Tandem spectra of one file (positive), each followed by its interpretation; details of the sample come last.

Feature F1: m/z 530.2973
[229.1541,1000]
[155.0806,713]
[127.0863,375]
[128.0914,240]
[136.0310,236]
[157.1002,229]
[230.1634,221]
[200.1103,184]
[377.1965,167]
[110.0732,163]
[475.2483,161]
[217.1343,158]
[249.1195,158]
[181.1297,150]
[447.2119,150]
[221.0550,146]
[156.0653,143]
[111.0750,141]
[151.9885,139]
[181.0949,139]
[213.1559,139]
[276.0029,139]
Best ion formula, uncertain: C27H40N5O6+. Retention time: 234 s.
Chance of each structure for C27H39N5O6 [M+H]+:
- CCC(C)C(NC(=O)C1CCCN1C(=O)C(Cc1ccccc1)NC(=O)C1CCCN1C(=O)CN)C(=O)O 13%
- CC(C)CC(NC(=O)C1CCCN1C(=O)C(Cc1ccccc1)NC(=O)C1CCCN1C(=O)CN)C(=O)O 4%
- none of these 83%
Peaks:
- m/z 377.1965 C21H29O6+ (loss of C6H11N5)
- m/z 249.1195 C8H17N4O5+
- m/z 229.1541 C11H21N2O3+
- m/z 221.0550 C10H9N2O4+
- m/z 217.1343 C13H17N2O+
- m/z 181.1297 C5H17N4O3+
- m/z 157.1002 C12H13+
- m/z 156.0653 C7H10NO3+
- m/z 155.0806 C7H11N2O2+
- m/z 127.0863 C6H11N2O+

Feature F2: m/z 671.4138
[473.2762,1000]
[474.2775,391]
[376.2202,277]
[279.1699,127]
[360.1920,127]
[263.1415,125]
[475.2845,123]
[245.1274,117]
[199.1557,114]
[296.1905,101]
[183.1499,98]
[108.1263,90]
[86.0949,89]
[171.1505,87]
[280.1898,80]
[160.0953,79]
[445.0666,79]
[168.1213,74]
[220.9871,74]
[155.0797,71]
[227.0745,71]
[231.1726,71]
Best ion formula, uncertain: C35H55N6O7+. Retention time: 256 s.
Chance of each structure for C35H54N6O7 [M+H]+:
- CC(C)CC(NC(=O)C(Cc1ccccc1)NC(=O)C1CCCN1C(=O)C1CCCN1C(=O)C(NC(=O)C(N)C(C)C)C(C)C)C(=O)O 15%
- none of these 85%
Peaks:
- m/z 473.2762 C25H37N4O5+ (loss of C10H18N2O2)
- m/z 360.1920 C19H26N3O4+
- m/z 296.1905 C10H26N5O5+
- m/z 280.1898 C16H26NO3+
- m/z 279.1699 C15H23N2O3+
- m/z 245.1274 C14H17N2O2+
- m/z 199.1557 C9H19N4O+
- m/z 183.1499 C10H19N2O+
- m/z 171.1505 C9H19N2O+

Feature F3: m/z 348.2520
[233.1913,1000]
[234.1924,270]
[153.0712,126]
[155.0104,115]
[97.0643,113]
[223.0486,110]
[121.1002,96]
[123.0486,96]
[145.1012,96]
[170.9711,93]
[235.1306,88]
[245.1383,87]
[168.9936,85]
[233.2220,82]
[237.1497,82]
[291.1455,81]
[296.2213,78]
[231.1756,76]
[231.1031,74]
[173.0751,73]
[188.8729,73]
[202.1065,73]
Best ion formula, uncertain: C21H34NO3+. Retention time: 294 s.
Chance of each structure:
- hydroxyprogesterone, CC(=O)C1(O)CCC2C3CCC4=CC(=O)CCC4(C)C3CCC21C as [M+NH4]+ 6%
- 21-hydroxyprogesterone64-85-7, CC12CCC(=O)C=C1CCC1C2CCC2(C)C(C(=O)CO)CCC12 as [M+NH4]+ 5%
- CCC(C)c1cc(CN2CCCC2C(=O)O)cc(C(C)CC)c1OC as [M+H]+ 4%
- none of these 85%
Peaks:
- m/z 296.2213 C17H30NO3+ (loss of C4H4)
- m/z 237.1497 C14H21O3+ (loss of C7H13N)
- m/z 233.1913 C16H25O+ (loss of C5H9NO2)
- m/z 231.1756 C16H23O+ (loss of C5H11NO2)
- m/z 153.0712 C12H9+ (loss of C9H25NO3)
- m/z 145.1012 C11H13+
- m/z 121.1002 C9H13+
- m/z 97.0643 C6H9O+

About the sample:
Source given for the study: Homo sapiens
MS platform: maXis
Preparation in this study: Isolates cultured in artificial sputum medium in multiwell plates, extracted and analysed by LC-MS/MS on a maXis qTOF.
Medium: artificial sputum medium
Material: culture
Data set: CF Strains ASM Media
Keywords: Cystic Fibrosis, isolates, pathogen
Repository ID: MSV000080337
